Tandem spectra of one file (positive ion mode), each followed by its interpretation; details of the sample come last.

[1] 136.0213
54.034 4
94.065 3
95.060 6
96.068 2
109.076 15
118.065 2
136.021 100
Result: Unassigned. It comes off at 11.7 min.

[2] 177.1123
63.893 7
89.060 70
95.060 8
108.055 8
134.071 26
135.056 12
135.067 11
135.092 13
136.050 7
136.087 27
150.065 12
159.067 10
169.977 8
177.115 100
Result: The ion at 89.060 would be the monomer if this is a proton-bound dimer. Neutral losses: C3H6 to 135.067. By mass alone: 136.087 C7H10N3+, 135.092 C8H11N2+, 135.067 C6H7N4+, 134.071 C7H8N3+, 108.055 C5H6N3+, 95.060 C5H7N2+, 89.060 C4H9O2+. It comes off at 11.7 min.

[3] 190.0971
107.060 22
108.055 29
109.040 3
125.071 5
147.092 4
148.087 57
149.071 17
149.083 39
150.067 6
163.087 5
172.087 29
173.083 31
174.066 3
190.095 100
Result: Neutral losses: H2O to 172.087, C2H2O to 148.087. By mass alone: 172.087 C10H10N3+, 148.087 C8H10N3+, 147.092 C9H11N2+, 109.040 C5H5N2O+, 108.055 C5H6N3+, 107.060 C6H7N2+. It comes off at 11.7 min.

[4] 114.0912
59.061 3
69.045 2
69.070 4 C5H9+ loss of CH3NO
70.065 5 C4H8N+ loss of C2H4O
72.045 5 C3H6NO+ loss of C3H6
72.081 11 C4H10N+ loss of C2H2O
72.937 7
73.076 2
74.060 2 C3H8NO+ loss of C3H4
79.054 6 C6H7+ loss of H2O + NH3
86.060 4 C4H8NO+ loss of C2H4
86.096 2 C5H12N+ loss of CO
96.081 7 C6H10N+ loss of H2O
114.091 100 precursor
Result: Likely formula C6H11NO ([M+H]+, ion C6H12NO+). (p = 0.81). It comes off at 11.7 min.
Chance of each structure for C6H11NO [M+H]+: Caprolactam, OC1=NCCCCC1 (0.27); 3-iminohexan-2-one, CCCC(=N)C(C)=O (0.11); 1-imino-4-methylpentan-2-one, CC(C)CC(=O)C=N (0.03); something else (0.59)

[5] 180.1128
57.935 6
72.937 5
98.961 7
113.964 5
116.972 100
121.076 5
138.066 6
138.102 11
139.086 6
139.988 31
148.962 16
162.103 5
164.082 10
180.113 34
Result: Ion formula probably C9H14N3O+. This scan alone may not settle the call. Much of the strong signal is not assigned to this ion. It comes off at 11.7 min.

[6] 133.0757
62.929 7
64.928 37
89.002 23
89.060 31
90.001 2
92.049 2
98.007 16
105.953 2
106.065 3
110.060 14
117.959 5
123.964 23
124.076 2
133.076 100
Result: The ion is C8H9N2+. May be an in-source fragment. Much of the strong signal is not assigned to this ion. It comes off at 11.7 min.

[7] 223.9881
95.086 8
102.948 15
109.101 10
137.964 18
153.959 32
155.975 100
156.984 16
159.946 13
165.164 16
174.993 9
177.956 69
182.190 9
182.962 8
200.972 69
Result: Likely inorganic or metal-containing ion. (p = 0.80). It comes off at 11.8 min.

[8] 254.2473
55.055 13 C4H7+
57.070 17 C4H9+
60.045 24 C2H6NO+
69.070 38 C5H9+
83.086 27 C6H11+
85.101 3 C6H13+
97.101 17 C7H13+
111.117 12 C8H15+
125.132 7 C9H17+
185.888 3
186.912 3
212.237 54 C14H30N+ loss of C2H2O
237.114 5
254.248 100 precursor
Result: Likely formula C16H31NO ([M+H]+, ion C16H32NO+). (p = 0.80). It comes off at 11.8 min.

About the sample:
Sample origin: Mus musculus
MS platform: Q Exactive
Study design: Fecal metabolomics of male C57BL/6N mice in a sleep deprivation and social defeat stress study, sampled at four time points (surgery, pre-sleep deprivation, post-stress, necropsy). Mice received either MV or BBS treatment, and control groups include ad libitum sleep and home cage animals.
This injection: material: stool; method: C18 reverse phase, positive mode, Q Exactive; treatment: MV; extract: methanol-water (1:1); time: surgery; sleep: sleep deprivation; strain: C57BL/6N; latitude and longitude as deposited: 42.06 N, 87.67 W
Project: ONR Primary - Stool
MassIVE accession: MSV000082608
